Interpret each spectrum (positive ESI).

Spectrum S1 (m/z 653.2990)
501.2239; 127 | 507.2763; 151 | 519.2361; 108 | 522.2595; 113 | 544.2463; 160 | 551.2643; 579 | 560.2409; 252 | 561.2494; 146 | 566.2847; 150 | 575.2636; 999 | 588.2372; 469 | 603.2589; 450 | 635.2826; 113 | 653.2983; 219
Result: Best ion formula, uncertain: C37H41N4O7+. Confidence 0.51. Retention time: 341 s.

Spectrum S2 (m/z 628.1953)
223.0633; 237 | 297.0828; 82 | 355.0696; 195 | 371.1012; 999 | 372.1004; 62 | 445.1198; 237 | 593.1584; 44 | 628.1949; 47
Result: Likely siloxane background ion. Confidence 0.95. Retention time: 358 s.

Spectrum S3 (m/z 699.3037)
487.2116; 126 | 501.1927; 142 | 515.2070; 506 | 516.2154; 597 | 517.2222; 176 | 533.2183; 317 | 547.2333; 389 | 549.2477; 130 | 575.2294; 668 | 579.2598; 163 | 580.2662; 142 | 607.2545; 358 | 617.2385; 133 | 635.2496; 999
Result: C38H43N4O9+; most likely C38H42N4O9 as [M+H]+. No structure assigned. Class: Tetrapyrroles and derivatives. Confidence 0.81. Retention time: 304 s.

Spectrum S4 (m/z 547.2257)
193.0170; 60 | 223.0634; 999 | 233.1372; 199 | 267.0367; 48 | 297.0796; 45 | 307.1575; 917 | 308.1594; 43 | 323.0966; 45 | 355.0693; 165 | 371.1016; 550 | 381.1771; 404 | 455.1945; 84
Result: Tentative formulas, best first: C31H35N2O5S+, score 0.11; C27H35N2O10+, score 0.08. Retention time: 370 s.

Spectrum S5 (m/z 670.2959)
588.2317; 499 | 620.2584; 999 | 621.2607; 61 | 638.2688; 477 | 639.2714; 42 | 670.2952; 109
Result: C37H41N4O8+; most likely C37H40N4O8 as [M+H]+. No structure assigned. The selected precursor is its M+1 isotope peak. Confidence 0.71. Retention time: 276 s.

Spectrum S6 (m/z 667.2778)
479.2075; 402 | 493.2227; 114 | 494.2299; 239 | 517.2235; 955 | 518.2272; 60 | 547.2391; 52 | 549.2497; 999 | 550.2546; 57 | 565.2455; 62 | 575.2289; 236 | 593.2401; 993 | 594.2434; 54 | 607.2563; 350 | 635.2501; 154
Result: C37H39N4O8+; most likely C37H38N4O8 as [M+H]+. No structure assigned. This scan alone may not settle the call. Confidence 0.74. Retention time: 321 s.

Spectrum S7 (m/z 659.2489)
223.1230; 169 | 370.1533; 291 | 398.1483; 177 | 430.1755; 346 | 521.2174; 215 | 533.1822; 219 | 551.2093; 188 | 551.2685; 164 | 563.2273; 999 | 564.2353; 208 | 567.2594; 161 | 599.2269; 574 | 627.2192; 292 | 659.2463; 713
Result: Best ion formula, uncertain: C36H36N4NaO7+. This ion alone may not settle the call. Confidence 0.55. Retention time: 289 s.

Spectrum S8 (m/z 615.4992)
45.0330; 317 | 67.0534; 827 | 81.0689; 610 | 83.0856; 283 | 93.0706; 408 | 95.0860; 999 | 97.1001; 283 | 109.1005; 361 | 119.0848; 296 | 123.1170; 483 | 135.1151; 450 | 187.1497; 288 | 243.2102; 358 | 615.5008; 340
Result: Best ion formula, uncertain: C39H67O5+. Confidence 0.90. Retention time: 369 s.

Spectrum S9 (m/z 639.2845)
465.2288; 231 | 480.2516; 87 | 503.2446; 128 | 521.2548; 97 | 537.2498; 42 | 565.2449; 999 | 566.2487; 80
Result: Best ion formula, uncertain: C36H39N4O7+. Confidence 0.61. Retention time: 308 s.

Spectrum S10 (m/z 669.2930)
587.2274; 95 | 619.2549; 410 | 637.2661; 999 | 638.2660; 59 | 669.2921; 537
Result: Main product ions: 637.2661 C36H37N4O7+, 619.2549 C36H35N4O6+. Best ion formula, uncertain: C37H41N4O8+. Confidence 0.64. Retention time: 291 s.

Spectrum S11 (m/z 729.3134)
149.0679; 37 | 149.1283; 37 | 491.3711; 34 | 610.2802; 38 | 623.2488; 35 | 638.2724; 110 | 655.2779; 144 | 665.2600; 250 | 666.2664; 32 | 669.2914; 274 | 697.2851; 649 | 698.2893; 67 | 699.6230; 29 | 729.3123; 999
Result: Best ion formula, uncertain: C39H45N4O10+. Class: Tetrapyrroles and derivatives. Confidence 0.70. Retention time: 303 s.
Structure candidates for C39H44N4O10 [M+H]+, most likely first: COCC1=C(C)C2=CC3=C(O)C(C)(C)C(=CC4=NC(=CC5=NC(=CC1=N2)C(CC(=O)OC)=C5CCC(=O)OC)C(CCC(=O)OC)=C4CC(=O)OC)N3 11%; COCC1=C(C)C2=NC1=CC1=NC(=CC3=NC(=CC4=C(O)C(C)(C)C(=C2)N4)C(CC(=O)OC)=C3CCC(=O)OC)C(CCC(=O)OC)=C1CC(=O)OC 10%; COC(=O)CCC1c2nc(cc3[nH]c(cc4[nH]c(cc5nc(c2CC(=O)OC)C(C(=O)OC)=C5C)c(CC(=O)OC)c4C)c(CC(=O)OC)c3C)C1C (in silico) 6%; none of these 73%

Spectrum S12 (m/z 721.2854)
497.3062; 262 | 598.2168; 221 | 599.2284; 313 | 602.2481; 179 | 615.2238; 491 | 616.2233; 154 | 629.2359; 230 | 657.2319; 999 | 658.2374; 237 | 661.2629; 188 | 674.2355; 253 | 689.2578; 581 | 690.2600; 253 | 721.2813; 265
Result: C38H42N4NaO9+; most likely C38H42N4O9 as [M+Na]+. No structure assigned. Class: Tetrapyrroles and derivatives. This ion alone may not settle the call. Confidence 0.75. Retention time: 304 s.

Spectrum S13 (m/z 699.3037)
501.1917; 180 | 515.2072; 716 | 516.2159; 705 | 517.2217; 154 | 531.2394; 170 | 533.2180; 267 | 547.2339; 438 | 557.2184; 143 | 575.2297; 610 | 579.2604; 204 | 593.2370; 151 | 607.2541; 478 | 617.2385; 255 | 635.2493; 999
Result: Fragments: 635.2493 C36H35N4O7+, 516.2159 C34H30NO4+, 515.2072 C31H31O7+. C38H43N4O9+; most likely C38H42N4O9 as [M+H]+. No structure assigned. Class: Tetrapyrroles and derivatives. Confidence 0.81. Retention time: 302 s.

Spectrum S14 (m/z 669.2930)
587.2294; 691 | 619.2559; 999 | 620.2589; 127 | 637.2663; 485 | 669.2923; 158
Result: Best ion formula, uncertain: C37H41N4O8+. Confidence 0.64. Retention time: 293 s.

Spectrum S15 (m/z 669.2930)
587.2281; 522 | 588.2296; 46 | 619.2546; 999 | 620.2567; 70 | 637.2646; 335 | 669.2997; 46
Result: Peaks explained: 619.2546 C36H35N4O6+, 587.2281 C35H31N4O5+. Best ion formula, uncertain: C37H41N4O8+. Confidence 0.64. Retention time: 288 s.

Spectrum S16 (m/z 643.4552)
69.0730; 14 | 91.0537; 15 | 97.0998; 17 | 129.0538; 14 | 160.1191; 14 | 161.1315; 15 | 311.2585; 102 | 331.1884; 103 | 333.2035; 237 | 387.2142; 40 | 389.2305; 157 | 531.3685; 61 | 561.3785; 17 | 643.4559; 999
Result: Low-mass fragments fit 161.1315 C12H17+, 97.0998 C7H13+, 91.0537 C7H7+. Retention time: 376 s.

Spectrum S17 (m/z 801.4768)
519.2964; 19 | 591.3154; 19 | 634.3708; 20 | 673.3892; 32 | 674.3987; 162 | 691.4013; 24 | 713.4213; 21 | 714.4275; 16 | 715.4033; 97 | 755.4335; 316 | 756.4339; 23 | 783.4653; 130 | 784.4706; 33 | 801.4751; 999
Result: Mass differences fit H2O to 783.4653, C2H6O to 755.4335. Retention time: 280 s.

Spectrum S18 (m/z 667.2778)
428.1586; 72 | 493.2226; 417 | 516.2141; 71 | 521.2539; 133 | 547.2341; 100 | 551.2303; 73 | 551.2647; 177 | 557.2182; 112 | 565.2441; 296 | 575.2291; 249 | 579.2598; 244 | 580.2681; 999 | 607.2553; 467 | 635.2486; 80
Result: C37H39N4O8+; most likely C37H38N4O8 as [M+H]+. No structure assigned. Class: Tetrapyrroles and derivatives. This scan alone may not settle the call. Confidence 0.90. Retention time: 306 s.

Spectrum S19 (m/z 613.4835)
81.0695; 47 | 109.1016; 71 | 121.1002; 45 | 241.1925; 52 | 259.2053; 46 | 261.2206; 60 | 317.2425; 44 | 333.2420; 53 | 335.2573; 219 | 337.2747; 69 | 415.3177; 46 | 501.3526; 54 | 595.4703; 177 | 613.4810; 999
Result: C39H65O5+; most likely C39H64O5 as [M+H]+. No structure assigned. Class: Glycerolipids. Confidence 0.82. Retention time: 344 s.

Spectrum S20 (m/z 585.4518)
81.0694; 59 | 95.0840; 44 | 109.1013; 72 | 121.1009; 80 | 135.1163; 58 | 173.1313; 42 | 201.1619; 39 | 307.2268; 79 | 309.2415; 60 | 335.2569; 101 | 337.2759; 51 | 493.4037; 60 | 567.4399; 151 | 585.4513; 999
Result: Best ion formula, uncertain: C37H61O5+. Confidence 0.83. Retention time: 304 s.

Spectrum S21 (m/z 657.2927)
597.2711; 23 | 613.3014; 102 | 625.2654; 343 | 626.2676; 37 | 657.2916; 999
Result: Best ion formula, uncertain: C36H41N4O8+. This scan alone may not settle the call. Confidence 0.70. Retention time: 323 s.

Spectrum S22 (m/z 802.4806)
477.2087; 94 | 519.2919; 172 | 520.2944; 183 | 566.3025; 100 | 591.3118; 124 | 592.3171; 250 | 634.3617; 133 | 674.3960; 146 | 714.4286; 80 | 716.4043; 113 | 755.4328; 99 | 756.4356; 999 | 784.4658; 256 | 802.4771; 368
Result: Mass differences fit H2O to 784.4658, C2H6O to 756.4356. Retention time: 279 s.

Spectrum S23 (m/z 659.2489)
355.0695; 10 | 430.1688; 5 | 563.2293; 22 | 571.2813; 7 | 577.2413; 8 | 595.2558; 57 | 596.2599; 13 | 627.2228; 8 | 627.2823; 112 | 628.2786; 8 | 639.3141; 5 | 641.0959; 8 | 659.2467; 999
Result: Best ion formula, uncertain: C36H36N4NaO7+. This ion alone may not settle the call. Retention time: 289 s.

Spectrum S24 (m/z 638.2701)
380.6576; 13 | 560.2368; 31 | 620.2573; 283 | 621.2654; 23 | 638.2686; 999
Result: Best ion formula, uncertain: C36H37N4O7+. The selected precursor is its M+1 isotope peak. Confidence 0.57. Retention time: 288 s.

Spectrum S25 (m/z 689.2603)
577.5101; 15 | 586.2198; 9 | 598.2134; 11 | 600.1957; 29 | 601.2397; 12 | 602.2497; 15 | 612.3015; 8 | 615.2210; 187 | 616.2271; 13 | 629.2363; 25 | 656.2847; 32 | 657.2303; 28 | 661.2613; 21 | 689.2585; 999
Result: Best ion formula, uncertain: C37H38N4NaO8+. This ion alone may not settle the call. Confidence 0.69. Retention time: 320 s.

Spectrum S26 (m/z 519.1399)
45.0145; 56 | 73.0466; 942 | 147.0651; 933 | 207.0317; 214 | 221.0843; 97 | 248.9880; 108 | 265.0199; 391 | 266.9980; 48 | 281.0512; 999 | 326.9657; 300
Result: Likely siloxane background ion. Confidence 0.95. Retention time: 317 s.

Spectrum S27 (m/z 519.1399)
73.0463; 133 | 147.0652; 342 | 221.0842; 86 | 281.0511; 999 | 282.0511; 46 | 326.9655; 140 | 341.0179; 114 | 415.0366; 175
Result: Likely siloxane background ion. Confidence 0.95. Retention time: 317 s.

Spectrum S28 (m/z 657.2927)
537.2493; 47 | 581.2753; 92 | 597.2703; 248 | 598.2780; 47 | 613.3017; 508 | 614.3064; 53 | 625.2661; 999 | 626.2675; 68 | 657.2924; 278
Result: Best ion formula, uncertain: C36H41N4O8+. This scan alone may not settle the call. Confidence 0.69. Retention time: 323 s.

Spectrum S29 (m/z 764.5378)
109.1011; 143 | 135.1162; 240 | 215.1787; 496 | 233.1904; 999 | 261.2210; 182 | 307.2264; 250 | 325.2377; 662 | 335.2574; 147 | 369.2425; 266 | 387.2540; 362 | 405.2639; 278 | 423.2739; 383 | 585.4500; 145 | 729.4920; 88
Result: Low-mass fragments fit 135.1162 C10H15+, 109.1011 C8H13+. Retention time: 356 s.

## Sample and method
Organism: Thapsia garganica
Preparation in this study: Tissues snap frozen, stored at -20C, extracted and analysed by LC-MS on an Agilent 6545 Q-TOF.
Study: Thapsia Chemical Defense
